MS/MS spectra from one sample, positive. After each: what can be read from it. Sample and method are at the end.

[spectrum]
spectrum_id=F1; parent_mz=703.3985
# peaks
[159.0937,0.193]
[199.1826,0.146]
[215.1406,0.647]
[216.1491,0.162] [C13H18N3+]
[229.1165,0.161]
[235.1064,0.283] [C12H15N2O3+]
[263.1021,1.000]
[263.1359,0.163]
[264.1418,0.153]
[305.1342,0.163]
[306.1323,0.140]
[328.1841,0.415]
[376.1867,0.327]
[377.1759,0.146]
Call: Likely formula C35H54N6O9 ([M+H]+, ion C35H55N6O9+). This scan alone may not settle the call. tR 4.4 min.

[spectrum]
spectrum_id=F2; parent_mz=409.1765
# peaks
[95.0873,0.099]
[144.1107,0.085]
[149.0227,0.078] [C8H5O3+]
[172.0401,0.645] [C10H6NO2+]
[189.8503,0.078]
[190.0519,1.000]
[190.9611,0.070]
[206.1204,0.100]
[233.1923,0.121]
[246.9035,0.077]
[262.9209,0.082]
[299.0397,0.089]
[309.0955,0.075]
[335.1071,0.071]
Call: Tentative composition C23H25N2O5+. This scan alone may not settle the call. tR 5.2 min.

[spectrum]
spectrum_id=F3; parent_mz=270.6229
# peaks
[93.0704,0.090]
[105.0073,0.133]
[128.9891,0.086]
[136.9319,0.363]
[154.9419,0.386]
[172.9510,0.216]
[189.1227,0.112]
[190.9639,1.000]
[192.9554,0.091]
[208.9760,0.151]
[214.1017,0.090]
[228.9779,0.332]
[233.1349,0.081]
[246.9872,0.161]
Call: Reads as inorganic or metal-containing ion. This scan alone may not settle the call. tR 6.4 min.

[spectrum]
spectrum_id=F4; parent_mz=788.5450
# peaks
[184.0757,0.550] [C12H10NO+]
[185.0771,0.051]
[186.0804,0.044]
[265.2512,0.063] [C18H33O+]
[292.2084,0.086]
[339.2834,0.062]
[341.1458,0.046]
[341.3048,0.045] [C21H41O3+]
[352.2341,0.049] [C16H34NO7+]
[603.5370,0.290] [C39H71O4+ (C3H8NO6P lost)]
[604.5345,0.081]
[605.5485,1.000] [C39H73O4+ (C3H6NO6P lost)]
[606.5542,0.247]
Call: Likely formula C42H78NO10P ([M+H]+, ion C42H79NO10P+). tR 6.5 min.

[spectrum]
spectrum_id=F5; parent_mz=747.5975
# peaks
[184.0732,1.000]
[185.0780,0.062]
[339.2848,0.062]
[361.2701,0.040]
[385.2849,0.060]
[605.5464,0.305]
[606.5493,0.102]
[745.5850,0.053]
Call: Candidate ion formulas, none certain: C41H84N2O7P+ (score 0.14, explains 84%). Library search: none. tR 6.5 min.

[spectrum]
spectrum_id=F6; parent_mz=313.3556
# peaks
[104.1117,0.051]
[105.0327,0.066]
[126.0947,0.075]
[131.0921,0.072]
[148.1113,0.057]
[156.1352,0.055]
[187.1122,0.130]
[216.1278,0.073]
[221.0678,0.058]
[271.1727,0.080]
[296.3302,1.000] [C20H42N+ (NH3 lost)]
[297.3446,0.102]
Call: Tentative composition C20H45N2+. tR 6.6 min.

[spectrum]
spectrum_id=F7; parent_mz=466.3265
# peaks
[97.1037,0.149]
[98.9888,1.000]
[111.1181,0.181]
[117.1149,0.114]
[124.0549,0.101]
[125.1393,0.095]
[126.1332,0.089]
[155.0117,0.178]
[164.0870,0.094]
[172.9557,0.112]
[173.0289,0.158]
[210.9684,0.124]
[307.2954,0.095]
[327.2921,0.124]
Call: Tentative composition C23H49NO6P+. Some main peaks are unassigned, so the spectrum may be mixed. tR 7.0 min.

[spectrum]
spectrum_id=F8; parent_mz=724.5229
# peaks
[123.0823,0.103]
[125.0012,0.114] [C2H6O4P+]
[184.0732,1.000]
[185.0768,0.213]
[203.1763,0.100]
[305.2837,0.109] [C21H37O+]
[330.2776,0.114] [C22H36NO+]
[339.2852,0.289] [C21H39O3+]
[361.2713,0.794] [C23H37O3+]
[362.2776,0.139]
[363.2876,0.207] [C23H39O3+]
[364.2551,0.143]
[390.2796,0.095]
[724.5217,0.137] [precursor]
Call: Tentative composition C41H75NO7P+. tR 7.0 min.

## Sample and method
Source: Homo sapiens
Instrument: maXis
Clinical group: cystic fibrosis
Method: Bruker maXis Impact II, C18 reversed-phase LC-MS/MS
Material: sputum
Extract: ethyl acetate and methanol
Data set: Longitudinal CF Sputum Samples
Accession: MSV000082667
